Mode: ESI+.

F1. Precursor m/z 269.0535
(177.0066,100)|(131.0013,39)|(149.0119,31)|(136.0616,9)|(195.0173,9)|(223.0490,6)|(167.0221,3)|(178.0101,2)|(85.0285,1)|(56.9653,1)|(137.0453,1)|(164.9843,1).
Likely metal adduct ion. Eluted at 1.7 min.

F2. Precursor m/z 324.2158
(149.0229,100) C8H5O3+|(85.0288,43) C4H5O2+|(127.0388,24) C6H7O3+|(97.0286,19) C5H5O2+|(69.0340,14) C4H5O+|(205.0022,10)|(57.0704,8) C4H9+|(161.0289,7)|(150.0265,7)|(131.0009,5)|(233.0690,5)|(206.9947,4)|(61.0288,4) C2H5O2+|(113.9386,4)|(158.0690,4)|(99.0432,4)|(320.0914,4)|(138.9476,3)|(218.9980,3)|(88.8983,3)|(115.8699,3).
Likely formula C18H26O4 ([M+NH4]+, ion C18H30NO4+). Likely class: Benzene and substituted derivatives. Eluted at 1.7 min.
Possible structures for C18H26O4 [M+NH4]+ (probability): Dipentyl phthalate, CCCCCOC(=O)c1ccccc1C(=O)OCCCCC (0.30); none of these (0.70)

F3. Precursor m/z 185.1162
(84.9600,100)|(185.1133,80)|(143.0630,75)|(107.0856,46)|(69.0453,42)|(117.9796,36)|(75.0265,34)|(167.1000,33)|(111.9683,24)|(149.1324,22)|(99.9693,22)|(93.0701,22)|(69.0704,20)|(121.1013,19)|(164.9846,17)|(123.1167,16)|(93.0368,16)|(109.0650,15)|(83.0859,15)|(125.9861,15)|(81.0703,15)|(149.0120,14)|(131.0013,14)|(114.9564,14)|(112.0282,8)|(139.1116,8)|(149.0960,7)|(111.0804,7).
Mass differences fit CH2O2 + H2O to 121.1013. Small ions: 139.1116 C9H15O+, 123.1167 C9H15+, 121.1013 C9H13+, 111.0804 C7H11O+, 109.0650 C7H9O+, 107.0856 C8H11+, 93.0701 C7H9+, 83.0859 C6H11+, 81.0703 C6H9+, 69.0704 C5H9+. Eluted at 1.7 min.

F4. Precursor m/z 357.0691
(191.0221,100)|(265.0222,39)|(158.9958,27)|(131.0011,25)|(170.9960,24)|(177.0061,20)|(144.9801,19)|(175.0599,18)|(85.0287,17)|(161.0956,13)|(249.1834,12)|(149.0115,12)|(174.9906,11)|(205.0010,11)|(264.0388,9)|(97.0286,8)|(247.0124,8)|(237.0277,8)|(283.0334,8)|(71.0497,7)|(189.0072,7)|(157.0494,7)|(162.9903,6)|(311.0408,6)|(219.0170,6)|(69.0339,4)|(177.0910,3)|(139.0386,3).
Mass differences fit C6H12O6 to 177.0061. Small ions: 97.0286 C5H5O2+, 85.0287 C4H5O2+, 71.0497 C4H7O+. Eluted at 1.7 min.

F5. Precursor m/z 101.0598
(56.9654,100)|(83.0494,91) C5H7O+ (loss of H2O)|(101.0598,91) C5H9O2+ precursor|(55.0549,76) C4H7+ (loss of CH2O2)|(59.0498,42) C3H7O+ (loss of C2H2O)|(79.0182,40)|(84.0447,30)|(85.0288,29) C4H5O2+ (loss of CH4)|(74.0604,20)|(74.0968,19)|(70.0131,17)|(57.0705,10) C4H9+ (loss of CO2)|(89.0602,9)|(88.0233,9)|(73.0651,7) C4H9O+ (loss of CO)|(60.0449,7)|(58.0656,6)|(60.9581,6)|(56.0501,5)|(84.0894,4)|(72.0813,4)|(98.9289,4).
Likely formula C5H8O2 ([M+H]+, ion C5H9O2+). Eluted at 1.7 min.
Possible structures for C5H8O2 [M+H]+ (probability): Acetylacetone, CC(=O)CC(C)=O (0.35); 4-Oxopentanal, CC(=O)CCC=O (0.10); Glutaraldehyde, O=CCCCC=O (0.09); none of these (0.46)

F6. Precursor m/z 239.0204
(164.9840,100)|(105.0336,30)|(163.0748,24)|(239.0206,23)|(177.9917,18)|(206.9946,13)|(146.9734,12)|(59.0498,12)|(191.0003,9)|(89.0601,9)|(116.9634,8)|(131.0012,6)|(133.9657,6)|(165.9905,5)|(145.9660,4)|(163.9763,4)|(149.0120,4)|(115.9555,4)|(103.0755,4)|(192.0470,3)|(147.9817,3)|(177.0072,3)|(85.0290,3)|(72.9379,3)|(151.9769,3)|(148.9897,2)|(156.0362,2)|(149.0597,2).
Reads as iron adduct ion (FeC6H15O6+). Eluted at 1.7 min.

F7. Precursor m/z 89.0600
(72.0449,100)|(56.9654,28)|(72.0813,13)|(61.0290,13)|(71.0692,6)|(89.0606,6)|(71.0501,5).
Mass differences fit C2H4 to 61.0290. Small ions: 61.0290 C2H5O2+. Eluted at 1.7 min.

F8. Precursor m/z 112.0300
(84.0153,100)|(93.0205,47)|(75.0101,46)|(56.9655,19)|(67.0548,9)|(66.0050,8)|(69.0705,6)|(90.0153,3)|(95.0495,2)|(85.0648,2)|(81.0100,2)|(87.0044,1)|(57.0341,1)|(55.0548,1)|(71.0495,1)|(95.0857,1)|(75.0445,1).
No confident match or formula. Eluted at 1.7 min.

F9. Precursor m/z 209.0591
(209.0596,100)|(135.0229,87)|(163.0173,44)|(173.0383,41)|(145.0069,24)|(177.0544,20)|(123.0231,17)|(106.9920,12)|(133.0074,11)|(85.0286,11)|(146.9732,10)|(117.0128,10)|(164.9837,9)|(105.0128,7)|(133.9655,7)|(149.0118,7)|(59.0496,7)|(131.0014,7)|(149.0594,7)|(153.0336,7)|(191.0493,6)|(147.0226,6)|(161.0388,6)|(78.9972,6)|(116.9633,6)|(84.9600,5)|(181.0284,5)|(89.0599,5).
Mass differences fit 2 H2O to 173.0383, C2H6O to 163.0173. Small ions: 89.0599 C4H9O2+, 85.0286 C4H5O2+, 59.0496 C3H7O+. Candidate ion formulas, none certain: C14H9O2+ 0.90. Eluted at 1.7 min.

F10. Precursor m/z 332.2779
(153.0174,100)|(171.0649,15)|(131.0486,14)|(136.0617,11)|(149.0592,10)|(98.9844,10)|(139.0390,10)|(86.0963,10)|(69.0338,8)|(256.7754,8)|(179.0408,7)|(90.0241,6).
Small ions: 86.0963 C5H12N+, 69.0338 C4H5O+. Eluted at 1.7 min.

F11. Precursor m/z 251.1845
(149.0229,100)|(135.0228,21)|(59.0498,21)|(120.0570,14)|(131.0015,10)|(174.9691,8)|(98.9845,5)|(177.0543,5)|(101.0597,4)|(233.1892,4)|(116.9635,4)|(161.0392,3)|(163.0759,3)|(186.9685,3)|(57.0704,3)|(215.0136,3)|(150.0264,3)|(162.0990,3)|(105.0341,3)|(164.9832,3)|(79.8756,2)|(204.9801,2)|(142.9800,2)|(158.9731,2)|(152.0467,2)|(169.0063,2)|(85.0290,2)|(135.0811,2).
Best ion formula, uncertain: C12H27O5+. The call may need more than this one scan. Some main peaks are unassigned, so the spectrum may be mixed. Eluted at 1.7 min.

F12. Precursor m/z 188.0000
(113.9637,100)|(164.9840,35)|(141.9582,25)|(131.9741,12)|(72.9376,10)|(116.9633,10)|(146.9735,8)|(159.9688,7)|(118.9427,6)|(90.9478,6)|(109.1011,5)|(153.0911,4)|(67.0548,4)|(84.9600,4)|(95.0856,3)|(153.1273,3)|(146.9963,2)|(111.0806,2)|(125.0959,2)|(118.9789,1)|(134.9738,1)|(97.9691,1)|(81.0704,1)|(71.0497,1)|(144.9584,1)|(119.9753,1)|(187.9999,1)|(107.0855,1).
Likely inorganic or metal-containing ion. Eluted at 1.7 min.

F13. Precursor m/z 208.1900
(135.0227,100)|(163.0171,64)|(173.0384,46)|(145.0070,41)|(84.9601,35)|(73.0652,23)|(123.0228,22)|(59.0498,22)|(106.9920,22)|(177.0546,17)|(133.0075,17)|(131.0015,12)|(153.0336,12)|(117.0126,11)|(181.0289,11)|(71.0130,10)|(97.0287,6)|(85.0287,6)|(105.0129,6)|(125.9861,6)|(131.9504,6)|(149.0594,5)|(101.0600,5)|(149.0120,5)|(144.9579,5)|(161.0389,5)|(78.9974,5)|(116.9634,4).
Best ion formula, uncertain: C10H26NO3+. A better scan would help confirm this. Some main peaks are unassigned, so the spectrum may be mixed. Eluted at 1.8 min.

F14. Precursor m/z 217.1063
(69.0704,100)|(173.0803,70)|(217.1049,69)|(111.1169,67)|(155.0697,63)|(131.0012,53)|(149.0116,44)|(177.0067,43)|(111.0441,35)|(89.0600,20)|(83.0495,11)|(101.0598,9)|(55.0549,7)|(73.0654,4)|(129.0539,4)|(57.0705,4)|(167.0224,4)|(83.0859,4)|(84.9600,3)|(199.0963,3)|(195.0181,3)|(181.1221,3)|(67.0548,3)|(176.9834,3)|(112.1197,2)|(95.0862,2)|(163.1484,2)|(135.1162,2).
Candidate ion formulas, none certain: C10H17O5+ 0.90. Top candidate: [M+H]+ of C10H16O5. Assuming C10H17O5+: peaks explained: 173.0803 C8H13O4+, 155.0697 C8H11O3+, 111.1169 C8H15+, 111.0441 C6H7O2+, 101.0598 C5H9O2+, 89.0600 C4H9O2+, 83.0495 C5H7O+, 73.0654 C4H9O+, 69.0704 C5H9+, 55.0549 C4H7+. Eluted at 1.8 min.

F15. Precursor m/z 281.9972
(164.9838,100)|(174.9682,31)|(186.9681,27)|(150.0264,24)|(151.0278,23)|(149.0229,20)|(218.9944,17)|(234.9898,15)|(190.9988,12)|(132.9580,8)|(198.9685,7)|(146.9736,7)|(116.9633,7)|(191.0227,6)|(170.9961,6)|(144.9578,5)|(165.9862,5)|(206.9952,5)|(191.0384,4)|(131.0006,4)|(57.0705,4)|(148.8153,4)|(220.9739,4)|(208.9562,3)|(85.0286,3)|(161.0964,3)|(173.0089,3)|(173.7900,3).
Likely inorganic or metal-containing ion. A better scan would help confirm this. Eluted at 1.8 min.

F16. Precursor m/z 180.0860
(89.0600,100) C4H9O2+ (loss of C2H5NO3)|(85.0287,85) C4H5O2+ (loss of C2H9NO3)|(106.9920,54)|(127.0388,52) C6H7O3+ (loss of 2 H2O + NH3)|(107.0703,46) C4H11O3+ (loss of C2H3NO2)|(69.0340,31) C4H5O+|(163.0174,28)|(163.1324,27)|(78.9974,22)|(57.0706,20) C4H9+|(105.0336,20)|(145.0070,18)|(111.9682,17)|(55.0549,14) C4H7+|(97.0286,14) C5H5O2+ (loss of CH9NO3)|(97.0078,14)|(125.0022,14)|(99.0442,11) C5H7O2+ (loss of CH7NO3)|(83.0858,10)|(145.0488,10) C6H9O4+ (loss of H2O + NH3)|(101.0962,10)|(134.9866,8)|(73.0288,7) C3H5O2+|(135.0228,6)|(59.0496,6) C3H7O+|(57.0341,5) C3H5O+|(116.9631,3)|(123.0439,3).
Likely formula C6H10O5 ([M+NH4]+, ion C6H14NO5+). Eluted at 1.8 min.
Possible structures for C6H10O5 [M+NH4]+ (probability): 1,6-anhydro-b-glucose, OC1C2COC(O2)C(O)C1O (0.39); 3,6-anhydro-galactose, OC1OC2COC(C1O)C2O (0.09); conduritol b epoxide, OC1C(O)C(O)C2OC2C1O (0.04); 1,5-Anhydro-fructose, O=C1COC(CO)C(O)C1O (0.03); none of these (0.45)

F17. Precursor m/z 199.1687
(69.0704,100) C5H9+|(111.1168,49) C8H15+ (loss of C4H8O2)|(74.0969,23)|(55.0548,7) C4H7+|(85.0286,6) C4H5O2+|(83.0858,6) C6H11+|(69.0340,6) C4H5O+|(95.0855,5) C7H11+|(100.0755,5)|(86.0319,3)|(163.1475,3)|(81.0703,3)|(121.1012,2)|(67.0547,2)|(70.0735,2)|(128.0422,2)|(109.1012,2)|(97.1012,2)|(57.0704,2)|(83.0495,2)|(147.0647,2)|(123.1167,2)|(107.0850,2)|(111.0442,2)|(135.1160,2)|(112.1206,2)|(99.0443,2)|(71.0494,2).
Likely formula C12H22O2 ([M+H]+, ion C12H23O2+). Eluted at 1.8 min.

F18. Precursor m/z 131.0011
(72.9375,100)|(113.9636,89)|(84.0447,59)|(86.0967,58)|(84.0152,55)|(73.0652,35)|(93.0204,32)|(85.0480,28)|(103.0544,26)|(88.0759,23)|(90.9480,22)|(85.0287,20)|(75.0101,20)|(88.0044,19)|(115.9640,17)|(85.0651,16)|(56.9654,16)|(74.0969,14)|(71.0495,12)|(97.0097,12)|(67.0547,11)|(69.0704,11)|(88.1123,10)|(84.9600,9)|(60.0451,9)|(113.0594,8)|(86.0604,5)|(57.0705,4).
Not annotated. Eluted at 1.8 min.

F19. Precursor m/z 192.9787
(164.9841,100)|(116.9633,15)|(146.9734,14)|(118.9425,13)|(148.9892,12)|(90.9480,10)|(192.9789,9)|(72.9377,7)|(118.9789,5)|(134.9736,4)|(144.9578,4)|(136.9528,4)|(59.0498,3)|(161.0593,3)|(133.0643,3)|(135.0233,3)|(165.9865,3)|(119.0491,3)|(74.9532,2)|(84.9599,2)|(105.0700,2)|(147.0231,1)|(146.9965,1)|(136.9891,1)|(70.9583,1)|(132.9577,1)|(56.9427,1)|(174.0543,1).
Likely inorganic or metal-containing ion. Eluted at 1.8 min.

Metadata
The study covers: Bacteria, Fungi
Acquired on: Q Exactive Plus
Preparation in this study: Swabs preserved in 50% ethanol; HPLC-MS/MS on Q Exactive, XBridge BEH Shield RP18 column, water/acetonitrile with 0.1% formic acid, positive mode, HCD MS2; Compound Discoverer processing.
Material: building material coupon swab
Setting: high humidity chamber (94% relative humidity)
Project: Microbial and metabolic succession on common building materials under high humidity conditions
